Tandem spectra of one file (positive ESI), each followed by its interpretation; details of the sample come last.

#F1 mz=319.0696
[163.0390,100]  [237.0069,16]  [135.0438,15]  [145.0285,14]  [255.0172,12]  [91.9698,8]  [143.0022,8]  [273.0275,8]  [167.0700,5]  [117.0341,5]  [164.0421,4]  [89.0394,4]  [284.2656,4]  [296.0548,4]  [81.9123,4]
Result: Candidate ion formulas, none certain: C11H16N2O7P+ 0.59; C9H19O10S+ 0.38. If right, neutral C11H15N2O7P, [M+H]+. If C11H16N2O7P+: assigned ions: 273.0275 C9H10N2O6P+, 255.0172 C9H8N2O5P+, 237.0069 C9H6N2O4P+, 167.0700 C9H11O3+, 163.0390 C9H7O3+, 145.0285 C9H5O2+, 135.0438 C8H7O2+, 117.0341 C8H5O+, 89.0394 C7H5+. It comes off at 94 s.

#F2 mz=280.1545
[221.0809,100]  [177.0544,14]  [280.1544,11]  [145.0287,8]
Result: [M]+ of C15H22NO4, probably Feruloylcholine, COc1cc(C=CC(=O)OCC[N+](C)(C)C)ccc1O. Class: Cinnamic acids and derivatives. Estimated probability 0.75. It comes off at 63 s.
Ranked candidates for C15H22NO4 [M]+: 75% Feruloylcholine, COc1cc(C=CC(=O)OCC[N+](C)(C)C)ccc1O | 5% COc1ccc(C=CC(=O)OCC[N+](C)(C)C)cc1O | 20% other
Annotated peaks: m/z 280.1544 C15H22NO4+ (precursor) | m/z 221.0809 C12H13O4+ (piece *CCOC(=O)C=Cc1ccc(O)c(OC)c1) | m/z 177.0544 C10H9O3+ feruloyl acylium | m/z 145.0287 C9H5O2+

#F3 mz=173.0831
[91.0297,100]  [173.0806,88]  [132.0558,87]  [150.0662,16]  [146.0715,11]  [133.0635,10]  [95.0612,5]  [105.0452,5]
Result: Losses from the precursor: HCN to 146.0715. Candidate ion formulas, none certain: C9H9N4+ 0.61. If right, neutral C9H8N4, [M+H]+. If C9H9N4+: fragments: 146.0715 C8H8N3+, 132.0558 C7H6N3+, 105.0452 C6H5N2+, 95.0612 C5H7N2+, 91.0297 C5H3N2+. It comes off at 501 s.

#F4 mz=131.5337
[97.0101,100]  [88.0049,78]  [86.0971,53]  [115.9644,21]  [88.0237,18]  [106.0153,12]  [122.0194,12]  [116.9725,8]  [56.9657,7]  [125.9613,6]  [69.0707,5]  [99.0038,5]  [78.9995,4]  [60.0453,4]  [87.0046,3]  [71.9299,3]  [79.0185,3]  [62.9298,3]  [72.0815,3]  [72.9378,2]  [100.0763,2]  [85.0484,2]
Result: Unknown. It comes off at 180 s.

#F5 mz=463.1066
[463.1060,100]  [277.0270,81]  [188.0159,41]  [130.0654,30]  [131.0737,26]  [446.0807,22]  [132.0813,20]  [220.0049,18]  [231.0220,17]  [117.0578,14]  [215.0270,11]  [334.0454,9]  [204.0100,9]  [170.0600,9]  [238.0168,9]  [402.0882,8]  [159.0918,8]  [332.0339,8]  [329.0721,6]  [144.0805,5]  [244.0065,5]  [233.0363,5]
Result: Losses from the precursor: NH3 to 446.0807. By mass alone: 159.0918 C10H11N2+, 144.0805 C10H10N+, 132.0813 C9H10N+, 130.0654 C9H8N+. Commonly read as 130.0654 (indole methylene), though other structures fit. Candidate ion formulas, none certain: C14H19N6O12+ 0.34. It comes off at 47 s.

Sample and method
Organism or sample type: Solanum tuberosum
Acquired on: Orbitrap
Extract: methanol with 1% acetic acid
Material: tuber skin (periderm)
Keywords: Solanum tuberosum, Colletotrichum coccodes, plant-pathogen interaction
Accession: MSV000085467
